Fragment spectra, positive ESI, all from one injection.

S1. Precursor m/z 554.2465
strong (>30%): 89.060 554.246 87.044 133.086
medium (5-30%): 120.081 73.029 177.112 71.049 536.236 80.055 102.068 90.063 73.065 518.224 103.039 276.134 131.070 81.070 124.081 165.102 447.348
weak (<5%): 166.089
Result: Low-mass fragments fit 165.102 C9H13N2O+, 131.070 C6H11O3+, 120.081 C8H10N+, 103.039 C4H7O3+, 89.060 C4H9O2+, 87.044 C4H7O2+, 81.070 C6H9+, 73.065 C4H9O+, 73.029 C3H5O2+, 71.049 C4H7O+. Commonly read as 120.081 (phenylalanine immonium), 89.060 (polyethylene glycol unit), though other structures fit. Formula candidates: C27H37N3NaO8+, score 0.25. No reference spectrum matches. Eluted at 3.9 min.

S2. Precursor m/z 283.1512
strong (>30%): 283.151 [C13H24NaO5+ (precursor)] 89.060 [C4H9O2+ (C9H15NaO3 lost)]
medium (5-30%): 141.127 [C9H17O+ (C4H7NaO4 lost)] 85.065 [C5H9O+ (C8H15NaO4 lost)] 81.070 [C6H9+] 133.086 223.131 [C11H20NaO3+ (C2H4O2 lost)] 71.049 [C4H7O+] 123.117 [C9H15+ (C4H9NaO5 lost)]
weak (<5%): 67.055 [C5H7+] 272.141 95.086 [C7H11+ (C6H13NaO5 lost)] 163.110 [C9H16NaO+ (C4H8O4 lost)] 177.112 [C8H17O4+ (C5H7NaO lost)] 236.948 55.055 [C4H7+] 57.070 [C4H9+] 261.134 107.086 [C8H11+ (C5H13NaO5 lost)] 83.086 [C6H11+] 259.965 93.070 [C7H9+ (C6H15NaO5 lost)]
Result: Best ion formula, uncertain: C13H24NaO5+. (p = 0.83). Eluted at 4.1 min.

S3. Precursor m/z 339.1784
strong (>30%): 339.178 [C16H28NaO6+ (precursor)] 279.156 [C14H24NaO4+ (C2H4O2 lost)]
medium (5-30%): 219.136 [C12H20NaO2+ (C4H8O4 lost)] 133.065 [C9H9O+] 161.133 [C12H17+ (C4H11NaO6 lost)] 137.057 [C6H10NaO2+] 317.026 121.101 [C9H13+]
weak (<5%): 73.065 [C4H9O+] 81.070 [C6H9+] 141.091 [C8H13O2+ (C8H15NaO4 lost)] 89.060 [C4H9O2+] 115.075 [C6H11O2+] 95.085 [C7H11+] 197.154 [C12H21O2+ (C4H7NaO4 lost)] 280.159 279.122 93.070 [C7H9+] 87.044 [C4H7O2+] 71.049 [C4H7O+] 109.101 [C8H13+] 105.070 [C8H9+]
Result: Likely formula C16H28O6 ([M+Na]+, ion C16H28NaO6+). (p = 0.73). Eluted at 4.1 min.

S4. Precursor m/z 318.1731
strong (>30%): 230.121 [C11H20NO2S+ (C4H8O2 lost)] 318.173 [C15H28NO4S+ (precursor)] 272.168 [C14H26NO2S+ (CH2O2 lost)] 184.116 [C10H18NS+ (C5H10O4 lost)] 132.011 [C4H6NO2S+ (C11H22O2 lost)]
medium (5-30%): 187.079 [C9H15O2S+ (C6H13NO2 lost)] 226.126 [C12H20NOS+ (C3H8O3 lost)] 86.006 [C3H4NS+] 109.101 [C8H13+] 81.070 [C6H9+] 133.101
weak (<5%): 225.044 107.086 [C8H11+] 231.124 151.112 [C10H15O+ (C5H13NO3S lost)] 299.138 67.055 273.171 126.128
Result: Likely formula C15H27NO4S ([M+H]+, ion C15H28NO4S+). (p = 0.90). Eluted at 4.1 min.

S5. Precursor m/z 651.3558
strong (>30%): 89.060 [C4H9O2+] 651.358 [C29H56NaO14+ (precursor)] 133.086
medium (5-30%): 81.034 [C5H5O+] 79.054 [C6H7+] 83.049 [C5H7O+] 87.044 [C4H7O2+] 177.112 [C8H17O4+] 73.029 [C3H5O2+] 81.070 [C6H9+] 95.049 [C6H7O+] 93.070 [C7H9+] 105.070 [C8H9+] 131.085 [C10H11+] 91.054 [C7H7+] 73.065 [C4H9O+] 67.055 [C5H7+] 95.086 [C7H11+] 55.055 [C4H7+] 166.090 97.065 [C6H9O+] 188.103
Result: Likely formula C29H56O14 ([M+Na]+, ion C29H56NaO14+). Another ion of the same compound would help confirm this. (p = 0.81). Eluted at 4.2 min.

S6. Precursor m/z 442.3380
strong (>30%): 59.050 [C3H7O+] 117.091 [C6H13O2+]
medium (5-30%): 175.133 [C9H19O3+] 57.034 [C3H5O+]
weak (<5%): 233.175 353.248
Result: Likely PPG (7), CC(O)COC(C)COC(C)COC(C)COC(C)COC(C)COC(C)CO (C21H44O8, [M+NH4]+). (p = 0.86). Eluted at 4.2 min.
Structure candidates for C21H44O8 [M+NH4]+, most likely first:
PPG (7), CC(O)COC(C)COC(C)COC(C)COC(C)COC(C)COC(C)CO, p=0.86
CC(O)COCC(C)OCC(C)OCC(C)OCC(C)OCC(C)OCC(C)O, p=0.03
something else, p=0.11

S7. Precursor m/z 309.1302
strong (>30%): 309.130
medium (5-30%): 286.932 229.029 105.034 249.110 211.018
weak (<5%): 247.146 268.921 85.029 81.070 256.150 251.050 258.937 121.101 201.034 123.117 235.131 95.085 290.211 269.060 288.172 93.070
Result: Best ion formula, uncertain: C14H22NaO6+. A better scan would help confirm this. Eluted at 4.2 min.

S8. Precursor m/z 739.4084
strong (>30%): 81.034 [C5H5O+] 79.054 [C6H7+] 83.049 [C5H7O+] 95.049 [C6H7O+] 131.086 [C10H11+] 91.054 [C7H7+] 105.070 [C8H9+] 93.070 [C7H9+] 81.070 [C6H9+]
medium (5-30%): 67.055 [C5H7+] 95.086 [C7H11+] 55.055 [C4H7+] 97.065 [C6H9O+] 107.049 [C7H7O+] 739.409 [C33H64NaO16+ (precursor)] 123.081 [C8H11O+] 117.070 [C9H9+] 119.086 [C9H11+] 107.086 [C8H11+] 149.096 [C10H13O+] 133.101 89.060 [C4H9O2+]
Result: Likely formula C33H64O16 ([M+Na]+, ion C33H64NaO16+). Another ion of the same compound would help confirm this. (p = 0.84). Eluted at 4.2 min.

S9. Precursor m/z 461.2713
strong (>30%): 461.272 [C21H42NaO9+ (precursor)] 389.251 [C18H38NaO7+ (C3H4O2 lost)]
medium (5-30%): 89.060 [C4H9O2+] 299.138 133.086 85.029 [C4H5O2+]
weak (<5%): 390.254 113.060 [C6H9O2+] 73.029 [C3H5O2+] 81.070 [C6H9+] 87.044 [C4H7O2+] 95.085 177.112
Result: Likely formula C21H42O9 ([M+Na]+, ion C21H42NaO9+). A better scan would help confirm this. (p = 0.86). Eluted at 4.3 min.
Structure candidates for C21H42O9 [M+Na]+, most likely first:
CCCCCCOCCOCCOCCOCCOCCOCCOCCC(=O)O, p=0.31
CC(O)COC(C)COC(C)COC(C)COC(C)COC(C)COCCC(=O)O, p=0.14
something else, p=0.55

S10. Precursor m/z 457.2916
strong (>30%): 131.070 [C6H11O3+] 59.050 [C3H7O+] 457.292 [C26H42NaO5+ (precursor)]
medium (5-30%): 89.060 103.075 [C5H11O2+] 133.086 132.074 87.044 [C4H7O2+] 117.091 [C6H13O2+] 73.029 [C3H5O2+] 115.076 [C6H11O2+] 81.070 [C6H9+] 447.346 389.095
weak (<5%): 95.086 [C7H11+] 177.112 189.112 93.070 60.053 67.055 102.068 109.101
Result: Best ion formula, uncertain: C26H42NaO5+. Another ion of the same compound would help confirm this. (p = 0.58). Eluted at 4.3 min.

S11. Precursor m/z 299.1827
strong (>30%): 299.182 [C14H28NaO5+ (precursor)]
medium (5-30%): 234.952 257.967 121.101 [C9H13+ (C5H15NaO5 lost)] 161.133 [C12H17+ (C2H11NaO5 lost)] 81.070 [C6H9+] 89.060 [C4H9O2+] 95.086 [C7H11+]
weak (<5%): 93.070 [C7H9+] 107.086 [C8H11+ (C6H17NaO5 lost)] 271.143 133.101 119.086 [C9H11+ (C5H17NaO5 lost)] 105.070 [C8H9+ (C6H19NaO5 lost)] 79.054 [C6H7+] 85.029 [C4H5O2+] 133.086 67.055 [C5H7+] 179.143 [C12H19O+ (C2H9NaO4 lost)] 239.118 69.070 [C5H9+] 55.055 [C4H7+]
Result: Best ion formula, uncertain: C14H28NaO5+. Another ion of the same compound would help confirm this. (p = 0.59). Eluted at 4.3 min.

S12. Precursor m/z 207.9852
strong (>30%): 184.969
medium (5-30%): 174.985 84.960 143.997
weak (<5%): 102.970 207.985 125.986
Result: Reads as inorganic or metal-containing ion. (p = 0.80). Eluted at 4.3 min.

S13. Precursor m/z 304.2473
strong (>30%): 304.248 [C16H34NO4+ (precursor)] 118.086 [C5H12NO2+ (C11H22O2 lost)]
medium (5-30%): 164.092 [C6H14NO4+ (C10H20 lost)] 121.101 [C9H13+ (C7H21NO4 lost)] 167.107 [C10H15O2+ (C6H19NO2 lost)] 185.117 227.128 146.081 [C6H12NO3+ (C10H22O lost)] 57.070 [C4H9+]
weak (<5%): 81.070 [C6H9+] 95.086 [C7H11+] 74.060 [C3H8NO+] 85.101 [C6H13+] 100.076 [C5H10NO+] 107.086 [C8H11+ (C8H23NO4 lost)] 93.070 [C7H9+] 71.086 [C5H11+] 260.221 [C14H30NO3+ (C2H4O lost)] 149.096 [C10H13O+ (C6H21NO3 lost)] 88.076 [C4H10NO+] 200.200 [C12H26NO+ (C4H8O3 lost)] 214.216 [C13H28NO+ (C3H6O3 lost)]
Result: Likely formula C16H34NO4 ([M]+, ion C16H34NO4+). (p = 0.79). Eluted at 4.3 min.
Structure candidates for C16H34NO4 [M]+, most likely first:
CCCCCCCCCC[N+](CCO)(CCO)CC(=O)O (in silico), p=0.22
something else, p=0.78

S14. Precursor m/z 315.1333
strong (>30%): 315.133 [C17H19N2O4+ (precursor)] 227.118 [C14H15N2O+ (C3H4O3 lost)] 287.139 [C16H19N2O3+ (CO lost)] 255.113 [C15H15N2O2+ (C2H4O2 lost)] 269.128 [C16H17N2O2+ (CH2O2 lost)]
medium (5-30%): 297.123 [C17H17N2O3+ (H2O lost)] 284.127 293.132 190.986 98.975 149.060 [C9H9O2+ (C8H10N2O2 lost)] 253.133 [C16H17N2O+ (CH2O3 lost)] 135.117 [C10H15+ (C7H4N2O4 lost)] 136.076 [C8H10NO+ (C9H9NO3 lost)] 275.122 191.082 [C10H11N2O2+ (C7H8O2 lost)] 116.986 243.113 [C14H15N2O2+ (C3H4O2 lost)] 93.070 [C7H9+] 148.076 [C9H10NO+ (C8H9NO3 lost)] 232.997 174.092 [C11H12NO+ (C6H7NO3 lost)]
Result: Likely formula C17H18N2O4 ([M+H]+, ion C17H19N2O4+). (p = 0.73). Eluted at 4.3 min.
Structure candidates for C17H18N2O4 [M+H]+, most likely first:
C=CC1=C(C)C(=O)NC1=Cc1[nH]c(C=O)c(CCC(=O)O)c1C, p=0.13
C=CC1=C(C)C(=Cc2[nH]c(C=O)c(CCC(=O)O)c2C)NC1=O, p=0.06
something else, p=0.81

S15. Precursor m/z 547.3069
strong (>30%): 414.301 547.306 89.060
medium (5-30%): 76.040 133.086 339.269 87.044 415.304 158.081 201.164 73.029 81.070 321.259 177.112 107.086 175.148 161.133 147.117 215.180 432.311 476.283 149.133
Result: Low-mass fragments fit 161.133 C12H17+, 158.081 C7H12NO3+, 149.133 C11H17+, 147.117 C11H15+, 107.086 C8H11+, 89.060 C4H9O2+, 87.044 C4H7O2+, 81.070 C6H9+, 76.040 C2H6NO2+, 73.029 C3H5O2+. Commonly read as 89.060 (polyethylene glycol unit), though other structures fit. Formula: undetermined. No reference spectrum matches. Eluted at 4.3 min.

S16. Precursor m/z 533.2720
strong (>30%): 357.240 [C21H34NaO3+ (C6H8O6 lost)] 533.272 [C27H42NaO9+ (precursor)]
medium (5-30%): 89.060 [C4H9O2+] 358.244 199.021 [C6H8NaO6+] 133.086
weak (<5%): 163.000
Result: Likely formula C27H42O9 ([M+Na]+, ion C27H42NaO9+). (p = 0.86). Eluted at 4.4 min.
Structure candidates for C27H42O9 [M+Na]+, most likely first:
17alpha-hydroxypregnanolone glucuronide, CC(=O)C1(O)CCC2C3CCC4CC(OC5OC(C(=O)O)C(O)C(O)C5O)CCC4(C)C3CCC21C, p=0.08
CC12CCC(O)CC1CCC1C2CCC2(C)C(C(=O)COC3OC(C(=O)O)C(O)C(O)C3O)CCC12, p=0.06
something else, p=0.86

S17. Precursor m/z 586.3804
strong (>30%): 199.133 [C11H19O3+]
medium (5-30%): 89.060 [C4H9O2+] 133.086 73.029 [C3H5O2+] 109.101 [C8H13+] 229.144 [C12H21O4+]
weak (<5%): 87.044 [C4H7O2+] 200.136 177.112 67.055
Result: Likely formula C27H52O12 ([M+NH4]+, ion C27H56NO12+). (p = 0.80). Eluted at 4.4 min.

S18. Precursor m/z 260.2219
strong (>30%): 260.222 [C14H30NO3+ (precursor)] 214.217 [C13H28NO+ (CH2O2 lost)] 88.076 [C4H10NO+ (C10H20O2 lost)]
medium (5-30%): 236.949 74.060 [C3H8NO+ (C11H22O2 lost)] 172.943 190.953 195.959 213.969 120.066 [C4H10NO3+ (C10H20 lost)] 123.117 [C9H15+ (C5H15NO3 lost)] 81.070 [C6H9+ (C8H21NO3 lost)] 57.070 [C4H9+] 242.211 [C14H28NO2+ (H2O lost)]
weak (<5%): 154.932 102.055 [C4H8NO2+ (C10H22O lost)] 83.086 [C6H11+ (C8H19NO3 lost)] 95.086 [C7H11+ (C7H19NO3 lost)] 56.050 [C3H6N+] 208.954 254.960 67.055 [C5H7+ (C9H23NO3 lost)]
Result: Likely formula C14H29NO3 ([M+H]+, ion C14H30NO3+). Likely class: Carboxylic acids and derivatives. (p = 0.95). Eluted at 4.4 min.
Structure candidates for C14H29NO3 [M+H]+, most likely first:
CCCCCCCCCCN(CCO)CC(=O)O (in silico), p=0.07
CCCCCCCCCCNC(C(=O)O)C(C)O, p=0.04
something else, p=0.89

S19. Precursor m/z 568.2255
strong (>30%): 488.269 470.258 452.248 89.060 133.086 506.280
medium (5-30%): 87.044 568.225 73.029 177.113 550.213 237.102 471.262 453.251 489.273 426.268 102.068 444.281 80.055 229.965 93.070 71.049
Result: Mass differences fit SO3 to 488.269. Low-mass fragments fit 93.070 C7H9+, 89.060 C4H9O2+, 87.044 C4H7O2+, 73.029 C3H5O2+, 71.049 C4H7O+. Commonly read as 89.060 (polyethylene glycol unit), though other structures fit. Formula: undetermined. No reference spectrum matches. Eluted at 4.4 min.

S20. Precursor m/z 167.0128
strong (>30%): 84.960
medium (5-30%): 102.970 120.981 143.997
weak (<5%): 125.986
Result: Reads as inorganic or metal-containing ion. (p = 0.80). Eluted at 4.4 min.

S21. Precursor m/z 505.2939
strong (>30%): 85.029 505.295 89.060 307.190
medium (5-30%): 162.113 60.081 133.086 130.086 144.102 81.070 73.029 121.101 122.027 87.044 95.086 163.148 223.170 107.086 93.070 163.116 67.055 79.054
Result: Low-mass fragments fit 163.148 C12H19+, 162.113 C7H16NO3+, 144.102 C7H14NO2+, 130.086 C6H12NO2+, 121.101 C9H13+, 107.086 C8H11+, 95.086 C7H11+, 93.070 C7H9+, 89.060 C4H9O2+, 87.044 C4H7O2+, 85.029 C4H5O2+, 81.070 C6H9+, 79.054 C6H7+, 73.029 C3H5O2+, 67.055 C5H7+, 60.081 C3H10N+. Commonly read as 89.060 (polyethylene glycol unit), 85.029 (the acylcarnitine marker), though other structures fit. Formula candidates: C24H45N2O7S+, score 0.29. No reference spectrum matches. Eluted at 4.4 min.

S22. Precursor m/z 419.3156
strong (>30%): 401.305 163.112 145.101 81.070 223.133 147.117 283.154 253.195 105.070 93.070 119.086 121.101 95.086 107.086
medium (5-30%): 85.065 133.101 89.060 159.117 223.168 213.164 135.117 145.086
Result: Mass differences fit H2O to 401.305. Low-mass fragments fit 163.112 C11H15O+, 159.117 C12H15+, 147.117 C11H15+, 145.101 C11H13+, 145.086 C7H13O3+, 135.117 C10H15+, 121.101 C9H13+, 119.086 C9H11+, 107.086 C8H11+, 105.070 C8H9+, 95.086 C7H11+, 93.070 C7H9+, 89.060 C4H9O2+, 85.065 C5H9O+, 81.070 C6H9+. Commonly read as 89.060 (polyethylene glycol unit), though other structures fit. Formula: undetermined. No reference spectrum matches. Eluted at 4.5 min.

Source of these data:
Organism: Homo sapiens
Mass spectrometer: Q Exactive
Study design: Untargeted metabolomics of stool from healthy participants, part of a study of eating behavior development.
Extract: ethanol-water (9:1)
Method: C18 RP-UHPLC, Q Exactive, positive mode
Clinical group: healthy
Material: stool
Study: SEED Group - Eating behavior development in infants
Keywords: Metabolomics
